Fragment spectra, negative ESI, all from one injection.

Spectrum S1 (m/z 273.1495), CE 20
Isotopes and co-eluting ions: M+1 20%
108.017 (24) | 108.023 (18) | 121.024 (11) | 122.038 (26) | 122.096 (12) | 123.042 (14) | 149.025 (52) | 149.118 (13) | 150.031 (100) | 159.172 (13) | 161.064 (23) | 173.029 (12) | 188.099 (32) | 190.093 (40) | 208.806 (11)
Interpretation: Ion formula probably C17H21O3-. A better scan would help confirm this. tR 1.7 min.

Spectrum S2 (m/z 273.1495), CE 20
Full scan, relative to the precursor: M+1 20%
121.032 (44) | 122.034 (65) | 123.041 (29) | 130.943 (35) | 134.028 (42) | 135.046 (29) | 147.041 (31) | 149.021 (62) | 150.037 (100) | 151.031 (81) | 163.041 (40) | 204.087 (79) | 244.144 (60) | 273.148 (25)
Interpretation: Ion formula probably C17H21O3-. A better scan would help confirm this. Much of the strong signal is not assigned to this ion. tR 1.7 min.

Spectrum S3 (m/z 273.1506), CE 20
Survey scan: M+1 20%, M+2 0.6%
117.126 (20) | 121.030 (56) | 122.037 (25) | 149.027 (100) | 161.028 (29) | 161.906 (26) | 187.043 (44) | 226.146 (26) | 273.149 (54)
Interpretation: Ion formula probably C17H21O3-. A better scan would help confirm this. Much of the strong signal is not assigned to this ion. tR 1.7 min.

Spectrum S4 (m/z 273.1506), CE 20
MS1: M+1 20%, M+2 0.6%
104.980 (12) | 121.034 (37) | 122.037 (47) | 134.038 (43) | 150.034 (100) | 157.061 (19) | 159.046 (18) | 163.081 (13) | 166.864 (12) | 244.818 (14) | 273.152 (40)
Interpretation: Ion formula probably C17H21O3-. A better scan would help confirm this. Much of the strong signal is not assigned to this ion. tR 1.7 min.

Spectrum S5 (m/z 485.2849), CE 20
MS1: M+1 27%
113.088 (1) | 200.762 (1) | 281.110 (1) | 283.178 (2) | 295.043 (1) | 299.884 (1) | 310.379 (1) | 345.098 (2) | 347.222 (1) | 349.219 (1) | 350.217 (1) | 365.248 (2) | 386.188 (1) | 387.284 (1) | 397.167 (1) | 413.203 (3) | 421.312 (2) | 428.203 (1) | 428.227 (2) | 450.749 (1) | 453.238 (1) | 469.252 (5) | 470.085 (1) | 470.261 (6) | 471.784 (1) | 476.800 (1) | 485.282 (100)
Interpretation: Ion formula probably C29H42O4P-. A better scan would help confirm this. tR 1.8 min.

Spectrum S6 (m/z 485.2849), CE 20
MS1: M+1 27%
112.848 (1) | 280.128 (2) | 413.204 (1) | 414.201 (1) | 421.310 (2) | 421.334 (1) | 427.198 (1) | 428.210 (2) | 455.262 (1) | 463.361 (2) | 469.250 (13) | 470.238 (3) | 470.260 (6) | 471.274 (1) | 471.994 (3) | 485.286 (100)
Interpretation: [M-H]- of C29H43O4P; best candidate, uncertain: CC(C)(C)c1cc2c(c(C(C)(C)C)c1)OP(=O)(O)Oc1c(cc(C(C)(C)C)cc1C(C)(C)C)C2. A better scan would help confirm this. (p = 0.58). tR 1.8 min.
Candidates for C29H43O4P [M-H]-, with the chance of each: CC(C)(C)c1cc2c(c(C(C)(C)C)c1)OP(=O)(O)Oc1c(cc(C(C)(C)C)cc1C(C)(C)C)C2 0.58; something else 0.42
Fragment ions: 469.250: C28H38O4P- (loss of CH4); 485.286: C29H42O4P- precursor

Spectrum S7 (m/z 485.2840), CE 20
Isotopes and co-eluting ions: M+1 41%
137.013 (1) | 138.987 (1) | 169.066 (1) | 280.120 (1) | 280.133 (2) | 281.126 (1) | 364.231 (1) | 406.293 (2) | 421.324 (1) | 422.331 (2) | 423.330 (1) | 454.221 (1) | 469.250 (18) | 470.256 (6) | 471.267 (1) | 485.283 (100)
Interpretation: [M-H]- of C29H43O4P; best candidate, uncertain: CC(C)(C)c1cc2c(c(C(C)(C)C)c1)OP(=O)(O)Oc1c(cc(C(C)(C)C)cc1C(C)(C)C)C2. A better scan would help confirm this. (p = 0.58). tR 1.8 min.
Candidates for C29H43O4P [M-H]-, with the chance of each: CC(C)(C)c1cc2c(c(C(C)(C)C)c1)OP(=O)(O)Oc1c(cc(C(C)(C)C)cc1C(C)(C)C)C2 0.58; something else 0.42
Fragment ions: 169.066: C12H9O-; 469.250: C28H38O4P- (loss of CH4); 471.267: C28H40O4P- (loss of CH2); 485.283: C29H42O4P- precursor

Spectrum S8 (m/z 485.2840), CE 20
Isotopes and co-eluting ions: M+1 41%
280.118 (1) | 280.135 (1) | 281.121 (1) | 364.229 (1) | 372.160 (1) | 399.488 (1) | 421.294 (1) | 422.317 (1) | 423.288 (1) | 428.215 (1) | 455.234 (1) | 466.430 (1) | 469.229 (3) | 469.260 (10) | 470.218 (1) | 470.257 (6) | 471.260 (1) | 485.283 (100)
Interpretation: Ion formula probably C29H42O4P-. A better scan would help confirm this. tR 1.8 min.

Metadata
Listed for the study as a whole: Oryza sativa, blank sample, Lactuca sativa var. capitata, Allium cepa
MS platform: Waters Xevo G2 Q-Tof
Sample: organism: Lindera praecox; tissue: leaf, stem
Study: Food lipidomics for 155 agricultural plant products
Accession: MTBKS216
